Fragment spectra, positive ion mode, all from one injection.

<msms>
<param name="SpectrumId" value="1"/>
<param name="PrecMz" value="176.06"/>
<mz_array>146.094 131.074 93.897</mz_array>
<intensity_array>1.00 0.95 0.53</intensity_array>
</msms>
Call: Reads as inorganic or metal-containing ion. This scan alone may not settle the call. Confidence 0.78. Retention 883 s.

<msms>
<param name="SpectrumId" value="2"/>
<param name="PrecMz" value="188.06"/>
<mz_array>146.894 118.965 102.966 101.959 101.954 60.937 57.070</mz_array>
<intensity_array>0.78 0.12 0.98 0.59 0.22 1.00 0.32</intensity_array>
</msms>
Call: Reads as inorganic or metal-containing ion. This scan alone may not settle the call. Confidence 0.78. Retention 884 s.

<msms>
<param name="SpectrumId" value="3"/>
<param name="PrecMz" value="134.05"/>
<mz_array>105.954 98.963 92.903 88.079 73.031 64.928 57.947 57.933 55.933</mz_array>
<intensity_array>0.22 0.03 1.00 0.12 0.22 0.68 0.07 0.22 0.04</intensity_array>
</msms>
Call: Reads as inorganic or metal-containing ion. Confidence 0.80. Retention 884 s.

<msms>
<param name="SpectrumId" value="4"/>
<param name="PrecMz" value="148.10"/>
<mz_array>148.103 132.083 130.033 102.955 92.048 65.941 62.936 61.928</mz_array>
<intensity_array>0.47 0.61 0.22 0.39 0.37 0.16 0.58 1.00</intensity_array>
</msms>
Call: Reads as inorganic or metal-containing ion. This scan alone may not settle the call. Confidence 0.78. Retention 884 s.

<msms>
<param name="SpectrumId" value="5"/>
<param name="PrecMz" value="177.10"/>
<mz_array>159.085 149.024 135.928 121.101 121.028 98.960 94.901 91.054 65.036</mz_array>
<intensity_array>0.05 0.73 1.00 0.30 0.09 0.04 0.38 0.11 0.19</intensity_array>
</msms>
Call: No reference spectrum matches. No formula scored well. Fragments with one fitting formula: 91.054 C7H7+. Retention 885 s.

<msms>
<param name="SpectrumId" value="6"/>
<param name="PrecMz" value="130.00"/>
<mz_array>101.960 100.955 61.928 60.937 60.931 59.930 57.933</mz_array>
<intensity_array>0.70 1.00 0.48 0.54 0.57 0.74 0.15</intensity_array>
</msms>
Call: Reads as inorganic or metal-containing ion. Confidence 0.80. Retention 885 s.

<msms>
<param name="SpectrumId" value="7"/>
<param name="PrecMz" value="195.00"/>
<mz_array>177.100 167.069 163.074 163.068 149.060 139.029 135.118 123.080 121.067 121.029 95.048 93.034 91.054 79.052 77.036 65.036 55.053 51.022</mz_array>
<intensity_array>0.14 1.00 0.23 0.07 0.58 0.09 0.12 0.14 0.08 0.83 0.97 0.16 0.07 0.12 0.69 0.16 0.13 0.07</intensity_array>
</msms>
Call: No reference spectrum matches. No formula scored well. Retention 885 s.

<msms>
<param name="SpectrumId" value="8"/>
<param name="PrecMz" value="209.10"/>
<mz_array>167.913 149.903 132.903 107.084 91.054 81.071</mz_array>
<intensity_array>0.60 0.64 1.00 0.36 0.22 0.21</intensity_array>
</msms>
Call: Reads as inorganic or metal-containing ion. This scan alone may not settle the call. Confidence 0.78. Retention 885 s.

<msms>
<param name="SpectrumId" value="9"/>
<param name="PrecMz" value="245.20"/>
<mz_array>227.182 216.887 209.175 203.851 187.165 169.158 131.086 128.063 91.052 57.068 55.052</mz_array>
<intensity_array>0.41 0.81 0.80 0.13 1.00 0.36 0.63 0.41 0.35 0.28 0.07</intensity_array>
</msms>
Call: Reads as inorganic or metal-containing ion. This scan alone may not settle the call. Confidence 0.78. Retention 885 s.

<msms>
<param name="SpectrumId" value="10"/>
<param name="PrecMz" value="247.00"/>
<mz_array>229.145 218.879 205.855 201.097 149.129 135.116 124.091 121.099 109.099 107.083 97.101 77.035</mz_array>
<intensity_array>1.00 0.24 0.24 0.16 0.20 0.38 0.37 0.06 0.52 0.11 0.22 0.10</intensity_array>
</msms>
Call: Reads as inorganic or metal-containing ion. This scan alone may not settle the call. Confidence 0.78. Retention 886 s.

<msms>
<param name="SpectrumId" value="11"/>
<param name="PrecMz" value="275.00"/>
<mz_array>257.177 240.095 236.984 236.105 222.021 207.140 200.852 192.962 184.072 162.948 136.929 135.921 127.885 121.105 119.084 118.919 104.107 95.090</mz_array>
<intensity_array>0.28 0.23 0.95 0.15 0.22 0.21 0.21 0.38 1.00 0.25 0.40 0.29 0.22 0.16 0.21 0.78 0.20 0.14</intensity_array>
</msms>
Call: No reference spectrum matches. No formula scored well. Retention 886 s.

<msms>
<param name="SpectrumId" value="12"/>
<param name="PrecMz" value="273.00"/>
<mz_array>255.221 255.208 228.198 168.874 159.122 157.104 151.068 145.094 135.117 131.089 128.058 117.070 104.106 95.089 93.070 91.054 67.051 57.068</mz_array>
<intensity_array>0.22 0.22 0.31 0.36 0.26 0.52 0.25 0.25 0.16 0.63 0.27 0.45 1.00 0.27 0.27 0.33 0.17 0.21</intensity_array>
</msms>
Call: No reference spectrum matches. No formula scored well. Retention 886 s.

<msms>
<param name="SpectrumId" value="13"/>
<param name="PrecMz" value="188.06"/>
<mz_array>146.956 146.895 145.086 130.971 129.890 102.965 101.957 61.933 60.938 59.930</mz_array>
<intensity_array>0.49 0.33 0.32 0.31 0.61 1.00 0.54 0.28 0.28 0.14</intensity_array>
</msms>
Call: Reads as inorganic or metal-containing ion. Confidence 0.80. Retention 886 s.

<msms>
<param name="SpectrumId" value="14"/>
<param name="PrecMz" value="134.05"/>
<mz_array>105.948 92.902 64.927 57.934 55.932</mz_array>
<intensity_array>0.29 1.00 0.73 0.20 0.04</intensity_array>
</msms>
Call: Reads as inorganic or metal-containing ion. Confidence 0.80. Retention 886 s.

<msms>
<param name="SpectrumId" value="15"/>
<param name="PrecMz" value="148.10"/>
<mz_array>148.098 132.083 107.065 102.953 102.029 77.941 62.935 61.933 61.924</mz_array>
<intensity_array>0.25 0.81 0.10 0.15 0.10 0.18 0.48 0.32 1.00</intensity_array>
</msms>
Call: Reads as inorganic or metal-containing ion. This scan alone may not settle the call. Confidence 0.78. Retention 887 s.

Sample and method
Species: Mus musculus
Instrument: ABI Sciex 5600 TripleTOF
Run details: treatment: none (chow diet); material: serum; genotype: wild type; chromatography: Reversed phase; ACQUITY UPLC BEH C18 (100 x 2.1mm,1.7um)
Title: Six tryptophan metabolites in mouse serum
